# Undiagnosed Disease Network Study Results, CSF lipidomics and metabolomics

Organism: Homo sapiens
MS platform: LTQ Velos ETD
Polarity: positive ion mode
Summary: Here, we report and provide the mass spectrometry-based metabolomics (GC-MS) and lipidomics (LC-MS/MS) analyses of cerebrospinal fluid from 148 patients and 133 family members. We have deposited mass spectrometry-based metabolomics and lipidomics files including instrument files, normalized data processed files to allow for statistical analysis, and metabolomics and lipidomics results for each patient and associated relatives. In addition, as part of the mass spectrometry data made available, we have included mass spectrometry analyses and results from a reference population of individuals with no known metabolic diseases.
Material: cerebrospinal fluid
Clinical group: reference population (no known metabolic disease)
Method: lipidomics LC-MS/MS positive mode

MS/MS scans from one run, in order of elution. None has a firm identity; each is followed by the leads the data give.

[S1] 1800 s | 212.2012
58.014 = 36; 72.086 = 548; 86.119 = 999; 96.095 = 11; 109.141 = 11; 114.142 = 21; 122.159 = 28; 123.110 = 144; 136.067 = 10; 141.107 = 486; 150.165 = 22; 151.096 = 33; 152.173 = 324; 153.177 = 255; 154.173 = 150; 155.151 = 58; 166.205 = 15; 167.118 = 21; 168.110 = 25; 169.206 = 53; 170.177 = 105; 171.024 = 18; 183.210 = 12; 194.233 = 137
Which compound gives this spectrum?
Ion formula probably C13H26NO+. Much of the strong signal is not assigned to this ion.

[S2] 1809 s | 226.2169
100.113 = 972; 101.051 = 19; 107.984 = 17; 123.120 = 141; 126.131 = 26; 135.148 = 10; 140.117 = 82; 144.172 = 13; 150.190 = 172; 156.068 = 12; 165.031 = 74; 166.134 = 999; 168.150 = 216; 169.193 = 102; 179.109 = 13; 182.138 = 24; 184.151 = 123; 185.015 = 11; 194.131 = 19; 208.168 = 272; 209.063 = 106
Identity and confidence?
Ion formula probably C14H28NO+. A better scan would help confirm this.

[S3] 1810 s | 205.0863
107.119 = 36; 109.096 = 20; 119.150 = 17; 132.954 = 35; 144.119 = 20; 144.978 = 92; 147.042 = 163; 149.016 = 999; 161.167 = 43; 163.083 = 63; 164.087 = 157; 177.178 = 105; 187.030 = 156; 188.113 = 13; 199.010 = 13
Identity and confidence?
Ion formula probably C12H13O3+. A better scan would help confirm this. Much of the strong signal is not assigned to this ion.

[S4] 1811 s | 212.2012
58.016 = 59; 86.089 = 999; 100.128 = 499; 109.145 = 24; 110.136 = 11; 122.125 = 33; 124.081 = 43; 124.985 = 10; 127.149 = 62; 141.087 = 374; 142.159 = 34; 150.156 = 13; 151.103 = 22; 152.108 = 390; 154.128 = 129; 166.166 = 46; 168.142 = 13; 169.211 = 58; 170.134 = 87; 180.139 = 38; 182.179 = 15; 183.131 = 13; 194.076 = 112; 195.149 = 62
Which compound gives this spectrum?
Ion formula probably C13H26NO+. A better scan would help confirm this. Much of the strong signal is not assigned to this ion.

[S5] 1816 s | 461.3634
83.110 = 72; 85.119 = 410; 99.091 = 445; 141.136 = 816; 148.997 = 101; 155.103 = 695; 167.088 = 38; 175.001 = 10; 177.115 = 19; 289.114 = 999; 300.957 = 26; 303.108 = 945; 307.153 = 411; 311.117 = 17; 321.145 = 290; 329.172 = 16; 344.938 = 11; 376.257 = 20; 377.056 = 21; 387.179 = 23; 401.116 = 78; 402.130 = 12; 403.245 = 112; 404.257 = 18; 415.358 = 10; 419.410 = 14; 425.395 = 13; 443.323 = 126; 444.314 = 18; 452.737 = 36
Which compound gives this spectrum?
Ion formula probably C29H49O4+. Another ion of the same compound would help confirm this. Much of the strong signal is not assigned to this ion.

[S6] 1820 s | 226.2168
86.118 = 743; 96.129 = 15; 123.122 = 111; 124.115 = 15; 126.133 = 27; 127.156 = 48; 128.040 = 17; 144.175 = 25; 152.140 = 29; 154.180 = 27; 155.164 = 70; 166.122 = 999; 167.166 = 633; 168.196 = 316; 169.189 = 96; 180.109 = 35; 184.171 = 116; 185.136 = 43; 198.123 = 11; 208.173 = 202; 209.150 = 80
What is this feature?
Ion formula probably C14H28NO+. A better scan would help confirm this.

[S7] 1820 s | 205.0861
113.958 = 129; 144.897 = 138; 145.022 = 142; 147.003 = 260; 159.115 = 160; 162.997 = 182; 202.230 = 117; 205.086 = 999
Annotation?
Ion formula C12H13O3+; adduct and structure open. A better scan would help confirm this.

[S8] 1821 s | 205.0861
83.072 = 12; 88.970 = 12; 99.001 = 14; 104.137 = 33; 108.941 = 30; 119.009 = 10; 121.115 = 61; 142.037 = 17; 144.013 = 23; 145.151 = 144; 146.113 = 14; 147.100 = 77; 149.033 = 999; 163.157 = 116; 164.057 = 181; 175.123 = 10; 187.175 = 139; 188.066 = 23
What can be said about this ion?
Ion formula C12H13O3+; adduct and structure open. A better scan would help confirm this. Much of the strong signal is not assigned to this ion.

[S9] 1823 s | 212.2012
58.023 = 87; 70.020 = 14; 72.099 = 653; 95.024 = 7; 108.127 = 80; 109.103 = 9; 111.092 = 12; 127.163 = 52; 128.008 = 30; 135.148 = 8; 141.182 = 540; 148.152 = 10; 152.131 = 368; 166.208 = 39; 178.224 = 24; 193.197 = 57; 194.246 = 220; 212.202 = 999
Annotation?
Ion formula probably C13H26NO+. A better scan would help confirm this. Much of the strong signal is not assigned to this ion.

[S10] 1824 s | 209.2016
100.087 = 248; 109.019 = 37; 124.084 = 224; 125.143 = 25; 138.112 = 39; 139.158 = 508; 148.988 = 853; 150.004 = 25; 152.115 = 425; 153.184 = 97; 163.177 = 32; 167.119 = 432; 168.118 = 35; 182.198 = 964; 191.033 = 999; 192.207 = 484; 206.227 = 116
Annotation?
Ion formula C13H25N2+; adduct and structure open. A better scan would help confirm this.

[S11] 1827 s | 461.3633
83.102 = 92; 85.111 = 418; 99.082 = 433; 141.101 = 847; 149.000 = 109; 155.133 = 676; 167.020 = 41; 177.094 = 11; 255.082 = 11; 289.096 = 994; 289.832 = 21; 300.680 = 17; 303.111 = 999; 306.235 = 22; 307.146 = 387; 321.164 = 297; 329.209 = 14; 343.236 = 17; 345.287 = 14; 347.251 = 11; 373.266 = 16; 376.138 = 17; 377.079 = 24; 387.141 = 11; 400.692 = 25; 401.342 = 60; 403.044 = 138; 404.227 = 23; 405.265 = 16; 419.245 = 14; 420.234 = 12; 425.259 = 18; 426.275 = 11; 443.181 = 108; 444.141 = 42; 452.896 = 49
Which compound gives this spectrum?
Ion formula probably C29H49O4+. Another ion of the same compound would help confirm this. Much of the strong signal is not assigned to this ion.

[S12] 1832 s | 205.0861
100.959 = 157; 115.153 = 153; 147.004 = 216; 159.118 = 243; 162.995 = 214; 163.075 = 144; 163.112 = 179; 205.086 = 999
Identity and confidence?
Ion formula probably C12H13O3+. A better scan would help confirm this.

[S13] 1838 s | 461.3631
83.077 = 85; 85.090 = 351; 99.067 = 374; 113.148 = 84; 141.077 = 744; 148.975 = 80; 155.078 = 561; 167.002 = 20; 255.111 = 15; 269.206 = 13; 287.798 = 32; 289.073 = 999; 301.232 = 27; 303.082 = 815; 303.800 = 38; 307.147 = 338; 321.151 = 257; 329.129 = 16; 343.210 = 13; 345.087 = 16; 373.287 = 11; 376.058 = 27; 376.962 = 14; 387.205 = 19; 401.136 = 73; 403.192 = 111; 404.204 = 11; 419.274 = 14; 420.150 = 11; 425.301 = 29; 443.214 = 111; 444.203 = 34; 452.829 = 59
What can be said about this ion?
Ion formula probably C29H49O4+. Another ion of the same compound would help confirm this. Much of the strong signal is not assigned to this ion.

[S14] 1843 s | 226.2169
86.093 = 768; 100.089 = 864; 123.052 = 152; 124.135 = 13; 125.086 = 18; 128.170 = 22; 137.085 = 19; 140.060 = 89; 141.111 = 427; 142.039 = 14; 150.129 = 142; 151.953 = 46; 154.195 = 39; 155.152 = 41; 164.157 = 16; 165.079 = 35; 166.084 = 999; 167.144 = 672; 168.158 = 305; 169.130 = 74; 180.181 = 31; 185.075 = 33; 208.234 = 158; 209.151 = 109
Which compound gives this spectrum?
Ion formula probably C14H28NO+. A better scan would help confirm this.

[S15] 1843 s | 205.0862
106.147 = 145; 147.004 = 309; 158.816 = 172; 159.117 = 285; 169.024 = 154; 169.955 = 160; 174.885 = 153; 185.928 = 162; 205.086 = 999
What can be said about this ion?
Ion formula C12H13O3+; adduct and structure open. A better scan would help confirm this.

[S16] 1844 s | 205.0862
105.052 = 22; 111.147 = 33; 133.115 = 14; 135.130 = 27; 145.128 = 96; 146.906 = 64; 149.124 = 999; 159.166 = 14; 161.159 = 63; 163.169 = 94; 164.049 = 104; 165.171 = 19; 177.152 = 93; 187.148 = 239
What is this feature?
Ion formula C12H13O3+; adduct and structure open. A better scan would help confirm this. Much of the strong signal is not assigned to this ion.
